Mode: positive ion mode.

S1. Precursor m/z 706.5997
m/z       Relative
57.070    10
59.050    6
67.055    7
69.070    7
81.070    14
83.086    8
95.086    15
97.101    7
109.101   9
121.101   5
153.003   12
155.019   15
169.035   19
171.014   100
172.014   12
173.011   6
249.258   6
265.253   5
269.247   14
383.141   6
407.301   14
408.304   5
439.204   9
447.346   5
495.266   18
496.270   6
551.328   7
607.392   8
Low-mass fragments fit 109.101 C8H13+, 97.101 C7H13+, 95.086 C7H11+, 83.086 C6H11+, 81.070 C6H9+, 69.070 C5H9+, 67.055 C5H7+, 59.050 C3H7O+, 57.070 C4H9+. Formula: undetermined. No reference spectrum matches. Retention time: 7.5 min.

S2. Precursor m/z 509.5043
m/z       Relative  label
57.034    8         C3H5O+
57.070    8         C4H9+
62.061    6         C2H8NO+
71.086    8         C5H11+
73.029    13        C3H5O2+
85.101    5         C6H13+
89.060    19
133.086   14
226.217   12        C14H28NO+
253.264   25        C16H33N2+
254.248   100       C16H32NO+
255.251   19
271.275   18        C16H35N2O+
281.295   25        C18H37N2+
282.278   78        C18H36NO+
283.175   8
283.282   18
299.305   18        C18H39N2O+
300.311   4
310.309   9         C20H40NO+
469.380   5
509.507   11        C32H65N2O2+ precursor
Likely N-[2-(tetradecanoylamino)ethyl]hexadecanamide, CCCCCCCCCCCCCCCC(=O)NCCNC(=O)CCCCCCCCCCCCC or a close isomer (C32H64N2O2, [M+H]+). (p = 0.78). Retention time: 7.6 min.
Possible structures for C32H64N2O2 [M+H]+ (probability): N-[2-(tetradecanoylamino)ethyl]hexadecanamide, CCCCCCCCCCCCCCCC(=O)NCCNC(=O)CCCCCCCCCCCCC: 78%; not listed: 22%

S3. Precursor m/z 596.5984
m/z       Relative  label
57.034    18        C3H5O+
57.070    22        C4H9+
59.050    26        C3H7O+
59.061    33
71.086    24        C5H11+
73.029    28        C3H5O2+
81.070    9         C6H9+
85.101    16        C6H13+
87.044    8         C4H7O2+
88.076    17        C4H10NO+
89.060    21
95.086    8         C7H11+
102.091   15        C5H12NO+
109.101   74        C8H13+
127.112   47        C8H15O+
133.086   13
157.122   11        C9H17O2+
283.263   35        C18H35O2+
284.266   9
311.294   81        C20H39O2+
312.297   13
312.326   95        C20H42NO+
313.329   19
340.358   36        C22H46NO+
341.361   11
377.377   15
395.389   12        C26H51O2+
596.598   100       C38H78NO3+ precursor
Best ion formula, uncertain: C38H78NO3+. (p = 0.78). Retention time: 7.6 min.

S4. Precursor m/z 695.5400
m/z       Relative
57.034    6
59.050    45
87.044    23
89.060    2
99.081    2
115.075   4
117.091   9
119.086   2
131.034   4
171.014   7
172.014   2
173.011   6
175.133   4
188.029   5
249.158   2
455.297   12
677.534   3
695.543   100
Low-mass fragments fit 87.044 C4H7O2+, 59.050 C3H7O+, 57.034 C3H5O+. Formula: undetermined. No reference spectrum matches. Retention time: 7.6 min.

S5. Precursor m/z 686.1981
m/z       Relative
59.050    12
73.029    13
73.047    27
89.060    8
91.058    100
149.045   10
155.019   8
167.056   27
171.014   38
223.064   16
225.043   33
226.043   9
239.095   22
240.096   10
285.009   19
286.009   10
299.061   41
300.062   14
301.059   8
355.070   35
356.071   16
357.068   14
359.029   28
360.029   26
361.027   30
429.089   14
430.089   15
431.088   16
Low-mass fragments fit 89.060 C4H9O2+, 73.029 C3H5O2+, 59.050 C3H7O+. Formula: undetermined. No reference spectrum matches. Retention time: 7.6 min.

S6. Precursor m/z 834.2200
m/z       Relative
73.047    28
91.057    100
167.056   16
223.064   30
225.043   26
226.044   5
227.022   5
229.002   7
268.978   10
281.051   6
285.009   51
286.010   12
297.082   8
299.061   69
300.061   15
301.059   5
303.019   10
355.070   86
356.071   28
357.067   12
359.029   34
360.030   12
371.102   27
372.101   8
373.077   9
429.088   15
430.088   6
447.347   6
Likely siloxane background ion. (p = 0.95). Retention time: 7.6 min.

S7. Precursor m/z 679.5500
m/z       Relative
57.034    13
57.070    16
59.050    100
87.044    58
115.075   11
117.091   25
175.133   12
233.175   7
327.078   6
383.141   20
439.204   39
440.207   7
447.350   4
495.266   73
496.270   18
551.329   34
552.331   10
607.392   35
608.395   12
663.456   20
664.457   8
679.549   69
Low-mass fragments fit 87.044 C4H7O2+, 59.050 C3H7O+, 57.070 C4H9+, 57.034 C3H5O+. Formula: undetermined. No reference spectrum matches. Retention time: 7.6 min.

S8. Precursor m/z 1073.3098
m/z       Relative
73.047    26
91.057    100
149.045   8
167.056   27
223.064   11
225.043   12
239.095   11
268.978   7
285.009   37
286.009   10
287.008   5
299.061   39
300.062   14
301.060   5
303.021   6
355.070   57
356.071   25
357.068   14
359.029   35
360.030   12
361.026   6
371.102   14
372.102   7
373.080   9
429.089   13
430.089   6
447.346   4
Likely siloxane background ion. (p = 0.95). Retention time: 7.6 min.

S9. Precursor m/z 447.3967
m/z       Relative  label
57.070    84        C4H9+
58.074    5
71.086    77        C5H11+
72.089    6
82.989    100       H4O3P+
85.101    56        C6H13+
89.060    8
90.977    8
99.117    6         C7H15+
149.023   6
158.965   6
265.192   5         C13H30O3P+
Ion C26H56O3P+, likely [M+H]+ of C26H55O3P; structure open. (p = 0.87). Retention time: 7.6 min.
Possible structures for C26H55O3P [M+H]+ (probability): ditridecyl hydrogen phosphite, CCCCCCCCCCCCCOP(O)OCCCCCCCCCCCCC: 30%; bis(11-methyldodecyl) hydrogen phosphite, CC(C)CCCCCCCCCCOP(O)OCCCCCCCCCCC(C)C: 7%; octyl bis(3,5,5-trimethylhexyl) phosphite, CCCCCCCCOP(OCCC(C)CC(C)(C)C)OCCC(C)CC(C)(C)C: 4%; decyl dioctyl phosphite, CCCCCCCCCCOP(OCCCCCCCC)OCCCCCCCC: 4%; CC(C)CCCCCCCOP(OCCCCCC(C)C)OCCCCCC(C)C (in silico): 3%; not listed: 52%

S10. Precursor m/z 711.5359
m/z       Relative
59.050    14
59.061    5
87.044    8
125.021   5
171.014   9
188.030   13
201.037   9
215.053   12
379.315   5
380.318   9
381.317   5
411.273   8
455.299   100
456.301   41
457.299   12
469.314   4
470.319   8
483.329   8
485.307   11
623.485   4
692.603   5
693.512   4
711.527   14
Low-mass fragments fit 87.044 C4H7O2+, 59.050 C3H7O+. Formula: undetermined. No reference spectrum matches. Retention time: 7.6 min.

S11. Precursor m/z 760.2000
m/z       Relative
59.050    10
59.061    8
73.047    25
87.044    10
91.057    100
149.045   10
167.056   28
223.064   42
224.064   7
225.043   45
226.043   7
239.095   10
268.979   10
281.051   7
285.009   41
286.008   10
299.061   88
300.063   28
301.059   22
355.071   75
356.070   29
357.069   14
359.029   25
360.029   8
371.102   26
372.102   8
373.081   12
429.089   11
Likely siloxane background ion. (p = 0.95). Retention time: 7.7 min.

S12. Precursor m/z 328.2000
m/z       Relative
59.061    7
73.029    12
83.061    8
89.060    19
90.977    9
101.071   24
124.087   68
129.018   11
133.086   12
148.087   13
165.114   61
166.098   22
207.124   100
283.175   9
Low-mass fragments fit 101.071 C4H9N2O+, 89.060 C4H9O2+, 83.061 C4H7N2+, 73.029 C3H5O2+, 59.061 C2H7N2+. Possible markers: 89.060 (polyethylene glycol unit). Ranked ion formulas (unconfirmed): C14H26N5O4+ (91% of fragment height). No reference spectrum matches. Retention time: 7.7 min.

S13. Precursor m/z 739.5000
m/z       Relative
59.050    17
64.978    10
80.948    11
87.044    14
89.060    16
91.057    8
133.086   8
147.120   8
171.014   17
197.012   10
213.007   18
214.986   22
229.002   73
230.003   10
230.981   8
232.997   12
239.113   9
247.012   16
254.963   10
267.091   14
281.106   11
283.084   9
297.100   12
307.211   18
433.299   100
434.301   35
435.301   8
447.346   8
Low-mass fragments fit 133.086 C6H13O3+, 89.060 C4H9O2+, 87.044 C4H7O2+, 59.050 C3H7O+. Possible markers: 89.060 (polyethylene glycol unit). Formula: undetermined. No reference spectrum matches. Retention time: 7.7 min.

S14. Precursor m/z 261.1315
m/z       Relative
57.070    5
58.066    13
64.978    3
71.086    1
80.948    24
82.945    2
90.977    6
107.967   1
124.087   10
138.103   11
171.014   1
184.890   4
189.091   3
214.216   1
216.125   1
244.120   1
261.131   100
Low-mass fragments fit 58.066 C3H8N+, 57.070 C4H9+. Formula: undetermined. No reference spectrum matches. Retention time: 7.7 min.

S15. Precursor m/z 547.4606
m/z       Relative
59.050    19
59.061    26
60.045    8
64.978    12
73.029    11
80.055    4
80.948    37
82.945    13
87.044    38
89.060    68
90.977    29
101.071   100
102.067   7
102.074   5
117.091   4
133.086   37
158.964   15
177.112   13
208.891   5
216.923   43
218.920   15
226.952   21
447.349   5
Low-mass fragments fit 101.071 C4H9N2O+, 89.060 C4H9O2+, 87.044 C4H7O2+, 73.029 C3H5O2+, 60.045 C2H6NO+, 59.061 C2H7N2+, 59.050 C3H7O+. Possible markers: 89.060 (polyethylene glycol unit). Formula: undetermined. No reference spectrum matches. Retention time: 7.7 min.

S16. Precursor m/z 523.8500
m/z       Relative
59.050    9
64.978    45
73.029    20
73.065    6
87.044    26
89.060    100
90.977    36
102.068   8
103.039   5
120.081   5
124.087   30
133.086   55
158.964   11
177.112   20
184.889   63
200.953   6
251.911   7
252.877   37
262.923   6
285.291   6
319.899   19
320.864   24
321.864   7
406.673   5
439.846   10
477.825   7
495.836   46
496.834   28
Low-mass fragments fit 133.086 C6H13O3+, 120.081 C8H10N+, 103.039 C4H7O3+, 89.060 C4H9O2+, 87.044 C4H7O2+, 73.065 C4H9O+, 73.029 C3H5O2+, 59.050 C3H7O+. Possible markers: 133.086 (polyethylene glycol unit), 89.060 (polyethylene glycol unit). Formula: undetermined. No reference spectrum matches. Retention time: 7.7 min.

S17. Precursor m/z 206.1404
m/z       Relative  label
59.061    34        C2H7N2+
83.061    6         C4H7N2+
84.960    73
102.970   16
107.061   34        C6H7N2+ (C4H9N3 lost)
115.964   16
116.962   4
120.981   6
124.087   33        C6H10N3+ (C4H6N2 lost)
125.986   14
133.975   6
143.997   37
148.087   52        C8H10N3+ (C2H6N2 lost)
149.092   4
162.008   4
165.114   100       C8H13N4+ (C2H3N lost)
166.098   14
166.117   5
189.114   7         C10H13N4+ (NH3 lost)
206.140   8         C10H16N5+ precursor
Ion formula C10H16N5+; adduct and structure open. This scan alone may not settle the call. (p = 0.98). Retention time: 7.7 min.

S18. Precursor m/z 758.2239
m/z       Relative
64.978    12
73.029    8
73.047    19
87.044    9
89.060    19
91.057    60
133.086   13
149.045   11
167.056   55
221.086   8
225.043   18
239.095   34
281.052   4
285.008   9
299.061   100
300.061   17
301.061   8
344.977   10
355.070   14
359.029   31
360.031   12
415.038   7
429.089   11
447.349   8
Likely siloxane background ion. (p = 0.95). Retention time: 7.7 min.

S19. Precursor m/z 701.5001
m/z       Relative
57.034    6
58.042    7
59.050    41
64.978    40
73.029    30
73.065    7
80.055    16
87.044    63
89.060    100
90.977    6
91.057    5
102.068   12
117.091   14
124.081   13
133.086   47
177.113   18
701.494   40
Low-mass fragments fit 89.060 C4H9O2+, 87.044 C4H7O2+, 73.065 C4H9O+, 73.029 C3H5O2+, 59.050 C3H7O+, 57.034 C3H5O+. Possible markers: 89.060 (polyethylene glycol unit). Ranked ion formulas (unconfirmed): C34H75N2O8P2+ (83% of fragment height). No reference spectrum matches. Retention time: 7.7 min.

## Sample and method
Acquired on: Q Exactive
Preparation in this study: Thermo Vanquish UHPLC coupled to Q Exactive, data-dependent acquisition, positive ionisation mode.
Study design: Data set from a Q Exactive LC-MS/MS study of a cyclic peptide natural product, 94NPD2, which is similar to veraguamides. The runs include the sample, related fraction, blanks and a standard mix; no comparison between biological conditions is designed.
Method: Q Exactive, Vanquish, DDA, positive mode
Dataset: cyclic peptide 94NPD2 - positive mode
